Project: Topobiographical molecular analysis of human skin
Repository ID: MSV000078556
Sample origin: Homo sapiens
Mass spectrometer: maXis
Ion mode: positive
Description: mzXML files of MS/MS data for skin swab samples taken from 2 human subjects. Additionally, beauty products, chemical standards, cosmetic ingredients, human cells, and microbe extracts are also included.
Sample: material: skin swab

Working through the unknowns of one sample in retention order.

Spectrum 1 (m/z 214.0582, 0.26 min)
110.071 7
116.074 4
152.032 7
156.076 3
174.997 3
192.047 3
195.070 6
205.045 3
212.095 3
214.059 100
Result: Ion formula C6H13KN3O3+; adduct and structure open. Another ion of the same compound would help confirm this.

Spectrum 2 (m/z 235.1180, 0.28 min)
93.041 2
106.049 10
110.071 27 C5H8N3+
156.070 2
173.041 2
207.123 3 C10H15N4O+ (loss of CO)
217.105 4 C11H13N4O+ (loss of H2O)
233.073 3
233.120 2
235.117 100 precursor
Result: [M+H]+ of C11H14N4O2; best candidate, uncertain: Cyclo(his-pro), O=C1C(Cc2cnc[nH]2)N=C(O)C2CCCN12.
Structure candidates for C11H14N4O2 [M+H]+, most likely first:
- Cyclo(his-pro), O=C1C(Cc2cnc[nH]2)N=C(O)C2CCCN12 (61%)
- other (39%)

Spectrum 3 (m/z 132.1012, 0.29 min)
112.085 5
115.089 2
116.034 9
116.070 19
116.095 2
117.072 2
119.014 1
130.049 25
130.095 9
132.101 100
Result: Ion formula C6H14NO2+; adduct and structure open. A better scan would help confirm this.

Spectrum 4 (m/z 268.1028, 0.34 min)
106.047 7
119.032 7 C4H7O4+
121.040 14 C6H5N2O+
130.097 16
136.061 65 C5H6N5+
137.062 11
139.049 40 C6H7N2O2+
203.054 7 C9H7N4O2+ (loss of CH7NO2)
248.110 11
268.103 100 precursor
Result: Best ion formula, uncertain: C10H14N5O4+.

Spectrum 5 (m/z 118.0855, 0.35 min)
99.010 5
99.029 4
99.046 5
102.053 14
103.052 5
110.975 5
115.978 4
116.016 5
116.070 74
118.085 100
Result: Ion formula C5H12NO2+; adduct and structure open. A better scan would help confirm this.

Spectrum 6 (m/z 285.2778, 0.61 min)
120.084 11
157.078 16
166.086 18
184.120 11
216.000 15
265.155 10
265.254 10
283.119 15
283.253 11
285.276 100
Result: Best ion formula, uncertain: C18H37O2+. A better scan would help confirm this.

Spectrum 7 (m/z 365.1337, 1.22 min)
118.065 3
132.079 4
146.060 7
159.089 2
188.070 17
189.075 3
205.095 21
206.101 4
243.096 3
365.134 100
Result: Best ion formula, uncertain: C20H22NaO5+. Another ion of the same compound would help confirm this.

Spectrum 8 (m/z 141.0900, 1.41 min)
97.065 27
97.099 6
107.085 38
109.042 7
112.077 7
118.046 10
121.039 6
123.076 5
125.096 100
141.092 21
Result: Best ion formula, uncertain: C8H13O2+.

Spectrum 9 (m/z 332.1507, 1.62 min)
74.938 6
105.033 26 C7H5O+ benzoyl
106.032 8
107.036 6
135.011 7
135.078 6
149.059 100 C9H9O2+ (*CCOC(=O)c1ccccc1)
150.062 14
181.084 6 C10H13O3+ (*COCCOC(=O)c1ccccc1)
273.030 6
Result: [M+NH4]+ of C18H18O5, probably Diethylene glycol dibenzoate, O=C(OCCOCCOC(=O)c1ccccc1)c1ccccc1. Class: Benzene and substituted derivatives. A better scan would help confirm this.
Structure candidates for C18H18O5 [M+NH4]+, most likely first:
- Diethylene glycol dibenzoate, O=C(OCCOCCOC(=O)c1ccccc1)c1ccccc1 (84%)
- other (16%)

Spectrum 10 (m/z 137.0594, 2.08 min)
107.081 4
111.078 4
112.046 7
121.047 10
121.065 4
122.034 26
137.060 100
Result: Best ion formula, uncertain: C8H9O2+. A better scan would help confirm this.

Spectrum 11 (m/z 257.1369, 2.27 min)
105.028 13
105.068 35 C8H9+
122.033 12
133.065 53 C9H9O+
137.058 100 C8H9O2+
165.089 66 C10H13O2+ (loss of C3H8O3)
166.091 16
177.093 15
221.118 18 C13H17O3+ (loss of 2 H2O)
241.102 13
Result: Best ion formula, uncertain: C13H21O5+.

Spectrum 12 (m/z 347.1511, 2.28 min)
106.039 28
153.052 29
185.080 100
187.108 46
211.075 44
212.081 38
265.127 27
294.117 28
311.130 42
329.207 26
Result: Best ion formula, uncertain: C19H23O6+. A better scan would help confirm this. Much of the strong signal is not assigned to this ion.

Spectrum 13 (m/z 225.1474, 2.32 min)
109.099 17 C8H13+
123.045 15 C7H7O2+
123.116 100 C9H15+
147.115 26 C11H15+ (loss of C2H6O3)
149.094 20 C10H13O+ (loss of C3H8O2)
155.069 21 C8H11O3+ (loss of C5H10)
165.089 16 C10H13O2+ (loss of C3H8O)
207.136 36 C13H19O2+ (loss of H2O)
208.138 18
223.092 36
Result: Best ion formula, uncertain: C13H21O3+.

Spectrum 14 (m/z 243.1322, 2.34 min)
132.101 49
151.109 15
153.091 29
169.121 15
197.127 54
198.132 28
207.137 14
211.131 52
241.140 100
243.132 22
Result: Best ion formula, uncertain: C11H19N2O4+. A better scan would help confirm this.

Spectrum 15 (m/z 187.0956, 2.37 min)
95.085 24 C7H11+ (loss of C2H4O4)
109.063 12 C7H9O+ (loss of C2H6O3)
123.080 100 C8H11O+ (loss of CH2O2 + H2O)
124.085 16
141.090 48 C8H13O2+ (loss of CH2O2)
151.075 19 C9H11O2+ (loss of 2 H2O)
152.080 15
167.106 17
169.085 28 C9H13O3+ (loss of H2O)
187.093 24 precursor
Result: Ion C9H15O4+, likely [M+H]+ of C9H14O4; structure open.

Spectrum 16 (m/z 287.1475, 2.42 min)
103.052 30
105.069 15 C8H9+
123.043 18 C7H7O2+
135.078 28 C9H11O+
163.075 61
167.069 100 C9H11O3+
195.100 45 C11H15O3+ (loss of C3H8O3)
209.115 16 C12H17O3+ (loss of C2H6O3)
211.094 33 C11H15O4+ (loss of C3H8O2)
213.109 70 C11H17O4+ (loss of C3H6O2)
Result: [M+H]+ of C14H22O6; best candidate, uncertain: COc1cc(CCCO)cc(OC)c1OC(CO)CO. A better scan would help confirm this.
Structure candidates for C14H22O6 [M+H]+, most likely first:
- COc1cc(CCCO)cc(OC)c1OC(CO)CO (58%)
- other (42%)

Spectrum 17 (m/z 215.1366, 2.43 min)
109.063 11 C7H9O+
139.074 13 C8H11O2+ (loss of C2H8N2O)
151.111 8
153.091 9 C9H13O2+ (loss of CH6N2O)
154.121 32 C9H16NO+ (loss of CH3NO2)
155.106 47 C9H15O2+ (loss of CH4N2O)
156.104 8
181.085 11
195.099 8
215.138 100 precursor
Result: [M+H]+ of C10H18N2O3; best candidate, uncertain: Dethiobiotin, CC1NC(=O)NC1CCCCCC(=O)O. A better scan would help confirm this.
Structure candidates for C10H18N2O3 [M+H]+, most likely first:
- Dethiobiotin, CC1NC(=O)NC1CCCCCC(=O)O (51%)
- other (49%)

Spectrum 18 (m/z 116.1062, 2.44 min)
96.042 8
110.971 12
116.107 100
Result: Best ion formula, uncertain: C6H14NO+. A better scan would help confirm this.

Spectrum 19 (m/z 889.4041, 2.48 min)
111.044 8 C6H7O2+
187.108 9 C13H15O+
193.086 12 C11H13O3+
229.120 10 C15H17O2+
247.131 12 C15H19O3+
265.143 100 C15H21O4+
266.146 26
283.152 24 C15H23O5+
445.203 37
446.209 14
Result: Best ion formula, uncertain: C42H65O20+.

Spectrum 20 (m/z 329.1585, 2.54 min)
107.048 36 C7H7O+
116.059 11
117.068 12 C9H9+
149.058 100 C9H9O2+
149.094 12 C10H13O+
173.055 17
201.126 14 C14H17O+
215.107 29 C14H15O2+
233.079 18 C13H13O4+ (loss of C3H12O3)
327.177 16
Result: Ion C16H25O7+, likely [M+H]+ of C16H24O7; structure open. A better scan would help confirm this.
Structure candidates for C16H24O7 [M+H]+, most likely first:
- CC(O)CCc1ccc(OC2OC(CO)C(O)C(O)C2O)cc1 (10%)
- other (90%)

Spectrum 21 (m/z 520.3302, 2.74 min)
133.085 26 C6H13O3+ (*CCOCCOCCO)
177.108 18
219.100 35 C13H15O3+
265.099 15
265.162 21 C12H25O6+ (*CCOCCOCCOCCOCCOCCO)
281.134 32 C15H21O5+
365.133 14
503.305 100 C22H47O12+ (loss of NH3)
504.308 29
520.331 78 precursor
Result: [M+NH4]+ of C22H46O12, probably undecaethylene glycol, OCCOCCOCCOCCOCCOCCOCCOCCOCCOCCOCCO. Class: Organooxygen compounds. A better scan would help confirm this.
Structure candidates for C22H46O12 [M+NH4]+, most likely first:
- undecaethylene glycol, OCCOCCOCCOCCOCCOCCOCCOCCOCCOCCOCCO (74%)
- other (26%)

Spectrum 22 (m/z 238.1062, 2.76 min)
99.044 8 C5H7O2+
103.054 32 C8H7+
120.080 100 C8H10N+
121.083 14
123.078 8 C8H11O+
127.051 9
166.085 20 C9H12NO2+ (loss of C3H4O2)
192.100 70 C11H14NO2+ (loss of CH2O2)
193.104 10
219.097 14
Result: Ion C12H16NO4+, likely [M+H]+ of C12H15NO4; structure open. Class: Carboxylic acids and derivatives.
Structure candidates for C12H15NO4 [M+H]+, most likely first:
- N-lactoyl-phenylalanine, CC(O)C(=O)NC(Cc1ccccc1)C(=O)O (33%)
- 2-[(2-methoxyacetyl)amino]-3-phenylpropanoic acid, COCC(=O)NC(Cc1ccccc1)C(=O)O (5%)
- 3-hydroxypropionyl phenylalanine, O=C(CCO)NC(Cc1ccccc1)C(=O)O (5%)
- 2-(ethoxycarbonylamino)-3-phenylpropanoic acid, CCOC(=O)NC(Cc1ccccc1)C(=O)O (4%)
- other (53%)

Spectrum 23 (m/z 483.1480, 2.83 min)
151.038 14 C8H7O3+
153.051 8
181.048 100 C9H9O4+
182.052 26
199.060 16 C9H11O5+
231.062 15 C13H11O4+
265.140 9 C15H21O4+
325.091 9 C15H17O8+
343.102 14 C15H19O9+
481.245 8
Result: Best ion formula, uncertain: C22H27O12+. Another ion of the same compound would help confirm this.

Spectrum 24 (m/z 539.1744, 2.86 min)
151.039 7 C8H7O3+
181.048 100 C9H9O4+
182.051 12
197.078 18 C10H13O4+
199.060 11 C9H11O5+
279.122 6 C15H19O5+
325.090 13 C15H17O8+
337.105 13
338.102 7
343.103 27 C15H19O9+
Result: Best ion formula, uncertain: C25H31O13+.

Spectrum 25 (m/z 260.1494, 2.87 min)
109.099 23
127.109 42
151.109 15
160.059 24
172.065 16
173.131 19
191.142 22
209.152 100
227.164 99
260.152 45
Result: Best ion formula, uncertain: C13H18N5O+. A better scan would help confirm this. Much of the strong signal is not assigned to this ion.

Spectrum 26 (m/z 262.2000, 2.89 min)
109.101 24 C8H13+
127.111 40 C8H15O+
151.111 10 C10H15O+
169.122 10 C10H17O2+ (loss of C3H11NO2)
182.105 45
191.141 17 C13H19O+ (loss of H9NO3)
209.152 72 C13H21O2+ (loss of 2 H2O + NH3)
210.157 9
227.164 100 C13H23O3+ (loss of H2O + NH3)
228.167 17
Result: Ion C13H28NO4+, likely [M+NH4]+ of C13H24O4; structure open. A better scan would help confirm this.

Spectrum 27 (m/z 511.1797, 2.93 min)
181.048 17 C9H9O4+
182.052 3
249.147 2
267.156 100 C15H23O4+
268.159 18
269.163 2
343.102 4
344.100 2
Result: Ion C24H31O12+, likely [M+H]+ of C24H30O12; structure open.

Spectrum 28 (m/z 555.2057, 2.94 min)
140.045 4
153.052 5 C8H9O3+
181.049 100 C9H9O4+
182.052 7
199.059 8 C9H11O5+
267.154 9
303.124 4
309.167 12 C17H25O5+
325.091 8 C15H17O8+
343.102 37 C15H19O9+
Result: Ion C26H35O13+, likely [M+H]+ of C26H34O13; structure open. Class: Tannins. A better scan would help confirm this.

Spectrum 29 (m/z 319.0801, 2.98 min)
123.042 26 C7H7O2+
147.042 37 C9H7O2+
165.018 32 C8H5O4+
165.055 23 C9H9O3+
166.050 19
167.033 100 C8H7O4+
168.035 12
179.035 14 C9H7O4+
197.046 17 C9H9O5+
319.082 16 precursor
Result: Best ion formula, uncertain: C16H15O7+.
Structure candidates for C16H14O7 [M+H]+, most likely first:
- Cc1c(O)cc(O)c2c1OC(c1ccc(O)c(O)c1)C(O)C2=O (6%)
- O=Cc1c(O)cc(O)c2c1OC(c1ccc(O)c(O)c1)C(O)C2 (4%)
- Cc1c(O)cc2c(c1O)C(=O)C(O)C(c1ccc(O)c(O)c1)O2 (4%)
- other (86%)

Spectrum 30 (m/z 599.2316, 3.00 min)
153.055 7 C8H9O3+
181.049 100 C9H9O4+
182.052 9
199.060 13 C9H11O5+
233.083 9
257.134 9
265.106 8 C14H17O5+
281.138 6 C15H21O5+
343.100 23 C15H19O9+
365.137 8
Result: Best ion formula, uncertain: C28H39O14+. A better scan would help confirm this.
Structure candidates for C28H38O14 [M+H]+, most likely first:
- COc1cc(C2OC(c3cc(OC)c(OC4OC(CO)C(O)C(O)C4O)c(OC)c3)C(CO)C2CO)cc(OC)c1O (13%)
- ligraminol B, COc1cc(C2OC(c3cc(OC)c(O)c(OC)c3)C(COC3OC(CO)C(O)C(O)C3O)C2CO)cc(OC)c1O (8%)
- other (79%)

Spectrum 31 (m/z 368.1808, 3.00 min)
133.098 7 C5H13N2O2+
136.051 8 C6H6N3O+
148.049 32 C7H6N3O+
149.058 12 C9H9O2+
162.067 7
218.127 22 C12H16N3O+
236.138 100 C12H18N3O2+
237.141 20
365.135 19
366.136 46
Result: Ion C17H26N3O6+, likely [M+H]+ of C17H25N3O6; structure open. Class: Pyrimidine nucleosides. A better scan would help confirm this.
Structure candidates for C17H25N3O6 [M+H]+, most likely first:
- CCCCCC(O)c1cnc2ccn(C3OC(CO)C(O)C3O)c(=O)n12 (in silico) (12%)
- other (88%)

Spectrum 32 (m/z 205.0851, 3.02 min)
102.045 27
115.053 62 C9H7+ (loss of C3H6O3)
117.068 27 C9H9+ (loss of C3H4O3)
145.064 96 C10H9O+ (loss of C2H4O2)
146.067 16
155.057 24
173.058 98 C11H9O2+ (loss of CH4O)
174.061 24
190.062 100
205.084 45 precursor
Result: Best ion formula, uncertain: C12H13O3+. Possibly formed in the source.

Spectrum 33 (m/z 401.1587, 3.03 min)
167.070 67 C9H11O3+
205.084 48 C12H13O3+
208.054 30
211.092 33
217.084 100 C13H13O3+
247.095 37 C14H15O4+
330.107 56
351.120 50 C21H19O5+ (loss of CH6O2)
383.148 69 C22H23O6+ (loss of H2O)
401.158 54 precursor
Result: Best ion formula, uncertain: C22H25O7+. Possibly formed in the source.

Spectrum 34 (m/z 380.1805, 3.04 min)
107.084 9 C8H11+
125.096 10 C8H13O+
150.065 8 C7H8N3O+
171.101 94 C9H15O3+
172.103 39
189.111 100 C9H17O4+
190.114 40
191.117 11
248.138 24 C13H18N3O2+
249.145 9
Result: [M+H]+ of C18H25N3O6; best candidate, uncertain: CCCCCC(=O)Cc1cnc2ccn(C3OC(CO)C(O)C3O)c(=O)n12.
Structure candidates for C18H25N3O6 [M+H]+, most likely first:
- CCCCCC(=O)Cc1cnc2ccn(C3OC(CO)C(O)C3O)c(=O)n12 (50%)
- other (50%)
